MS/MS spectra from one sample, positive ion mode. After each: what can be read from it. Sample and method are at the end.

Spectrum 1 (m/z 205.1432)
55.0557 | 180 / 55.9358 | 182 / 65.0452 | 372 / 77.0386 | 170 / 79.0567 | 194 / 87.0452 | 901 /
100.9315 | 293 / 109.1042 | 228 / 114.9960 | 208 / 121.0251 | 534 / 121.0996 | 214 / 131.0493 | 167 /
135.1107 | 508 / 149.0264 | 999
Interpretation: Ion C10H21O4+, likely [M+H]+ of C10H20O4; structure open. Some main peaks are unassigned, so the spectrum may be mixed. Eluted at 7.5 min.

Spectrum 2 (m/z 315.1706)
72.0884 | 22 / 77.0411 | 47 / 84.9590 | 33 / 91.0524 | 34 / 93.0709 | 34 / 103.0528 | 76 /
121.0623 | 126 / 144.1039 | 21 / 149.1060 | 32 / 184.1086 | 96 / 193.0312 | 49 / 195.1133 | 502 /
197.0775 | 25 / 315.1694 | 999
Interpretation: By mass alone: 93.0709 C7H9+. Ranked ion formulas (unconfirmed): C18H23N2O3+ 0.41. Eluted at 7.5 min.

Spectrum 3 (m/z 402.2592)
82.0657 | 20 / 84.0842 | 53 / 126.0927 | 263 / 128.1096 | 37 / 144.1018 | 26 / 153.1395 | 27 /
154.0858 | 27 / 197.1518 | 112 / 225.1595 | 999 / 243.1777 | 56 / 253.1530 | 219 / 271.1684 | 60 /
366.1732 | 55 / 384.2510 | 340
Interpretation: Losses from the precursor: H2O to 384.2510. Ion formula probably C19H36N3O6+. Eluted at 7.5 min.

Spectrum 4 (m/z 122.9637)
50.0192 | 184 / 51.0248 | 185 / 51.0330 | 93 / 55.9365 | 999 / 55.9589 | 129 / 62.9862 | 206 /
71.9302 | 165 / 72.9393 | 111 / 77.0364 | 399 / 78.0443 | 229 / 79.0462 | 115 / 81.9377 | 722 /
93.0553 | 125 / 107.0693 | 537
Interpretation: Likely inorganic or metal-containing ion. Eluted at 7.5 min.

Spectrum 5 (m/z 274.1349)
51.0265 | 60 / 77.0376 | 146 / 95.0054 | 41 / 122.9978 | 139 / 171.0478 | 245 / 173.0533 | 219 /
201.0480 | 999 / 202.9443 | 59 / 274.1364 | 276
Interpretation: Ranked ion formulas (unconfirmed): C17H21ClN+ 0.25. Eluted at 7.5 min.

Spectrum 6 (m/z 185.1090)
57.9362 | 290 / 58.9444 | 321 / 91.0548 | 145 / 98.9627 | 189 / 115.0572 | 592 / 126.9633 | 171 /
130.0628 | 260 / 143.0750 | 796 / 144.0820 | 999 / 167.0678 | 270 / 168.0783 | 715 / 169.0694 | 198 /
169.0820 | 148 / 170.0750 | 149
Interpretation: By mass alone: 144.0820 C10H10N+, 91.0548 C7H7+. Eluted at 7.5 min.

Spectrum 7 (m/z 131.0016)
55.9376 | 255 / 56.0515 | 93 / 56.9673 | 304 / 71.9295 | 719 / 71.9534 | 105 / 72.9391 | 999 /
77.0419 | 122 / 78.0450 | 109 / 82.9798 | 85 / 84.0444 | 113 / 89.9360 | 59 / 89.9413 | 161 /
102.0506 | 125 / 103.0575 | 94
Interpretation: Likely inorganic or metal-containing ion. Eluted at 7.6 min.

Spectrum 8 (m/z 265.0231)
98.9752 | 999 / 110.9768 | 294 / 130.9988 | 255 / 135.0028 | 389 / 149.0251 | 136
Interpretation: Ranked ion formulas (unconfirmed): C6H9N4O6S+ 0.13. Eluted at 7.6 min.

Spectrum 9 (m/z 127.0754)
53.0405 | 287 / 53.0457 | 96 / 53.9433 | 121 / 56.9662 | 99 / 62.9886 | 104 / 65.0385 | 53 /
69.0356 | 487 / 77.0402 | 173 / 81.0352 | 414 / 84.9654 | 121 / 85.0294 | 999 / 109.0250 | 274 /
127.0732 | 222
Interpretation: Losses from the precursor: C3H6 to 85.0294. Ion C7H11O2+, likely [M+H]+ of C7H10O2; structure open. Some main peaks are unassigned, so the spectrum may be mixed. Eluted at 7.6 min.

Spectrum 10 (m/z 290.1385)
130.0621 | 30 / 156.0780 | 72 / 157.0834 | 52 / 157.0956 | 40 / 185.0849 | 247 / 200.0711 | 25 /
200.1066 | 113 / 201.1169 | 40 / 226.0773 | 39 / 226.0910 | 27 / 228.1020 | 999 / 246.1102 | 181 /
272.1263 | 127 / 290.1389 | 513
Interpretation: Ion C16H20NO4+, likely [M+H]+ of C16H19NO4; structure open. Eluted at 7.6 min.

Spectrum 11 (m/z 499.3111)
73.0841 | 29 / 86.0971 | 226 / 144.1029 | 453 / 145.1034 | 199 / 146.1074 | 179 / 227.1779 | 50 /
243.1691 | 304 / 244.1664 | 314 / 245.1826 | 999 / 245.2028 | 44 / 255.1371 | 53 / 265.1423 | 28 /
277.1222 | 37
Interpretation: By mass alone: 144.1029 C7H14NO2+, 86.0971 C5H12N+. Eluted at 7.6 min.

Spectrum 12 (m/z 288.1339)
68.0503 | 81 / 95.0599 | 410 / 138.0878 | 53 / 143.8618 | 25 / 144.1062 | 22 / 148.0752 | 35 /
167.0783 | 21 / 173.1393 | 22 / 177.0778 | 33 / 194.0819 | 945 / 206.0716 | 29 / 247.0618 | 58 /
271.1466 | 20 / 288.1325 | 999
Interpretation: Ion formula probably C15H18N3O3+. Eluted at 7.7 min.

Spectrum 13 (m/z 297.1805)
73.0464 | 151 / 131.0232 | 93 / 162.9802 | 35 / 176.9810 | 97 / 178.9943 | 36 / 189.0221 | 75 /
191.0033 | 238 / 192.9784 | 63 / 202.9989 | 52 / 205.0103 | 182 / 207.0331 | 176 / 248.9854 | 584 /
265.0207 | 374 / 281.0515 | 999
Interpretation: Likely siloxane background ion. Eluted at 7.7 min.

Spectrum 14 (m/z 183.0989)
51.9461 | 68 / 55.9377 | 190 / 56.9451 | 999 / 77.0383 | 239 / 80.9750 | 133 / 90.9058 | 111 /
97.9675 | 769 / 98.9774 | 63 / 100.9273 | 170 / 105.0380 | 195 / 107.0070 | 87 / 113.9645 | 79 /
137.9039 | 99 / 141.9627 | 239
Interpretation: Ion formula probably C8H16NaO3+. This ion alone may not settle the call. Some main peaks are unassigned, so the spectrum may be mixed. Eluted at 7.7 min.

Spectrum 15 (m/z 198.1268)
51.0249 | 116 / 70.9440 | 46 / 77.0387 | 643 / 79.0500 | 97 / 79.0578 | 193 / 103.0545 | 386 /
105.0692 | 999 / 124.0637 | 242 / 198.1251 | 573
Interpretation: By mass alone: 103.0545 C8H7+, 77.0387 C6H5+. Ranked ion formulas (unconfirmed): C14H16N+ 0.86. If right, neutral C14H15N, [M+H]+. Eluted at 7.7 min.

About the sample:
Source given for the study: vinegar
Mass spectrometer: Agilent 5977B,  TripleTOF5600
Material: commercial vinegar
Title: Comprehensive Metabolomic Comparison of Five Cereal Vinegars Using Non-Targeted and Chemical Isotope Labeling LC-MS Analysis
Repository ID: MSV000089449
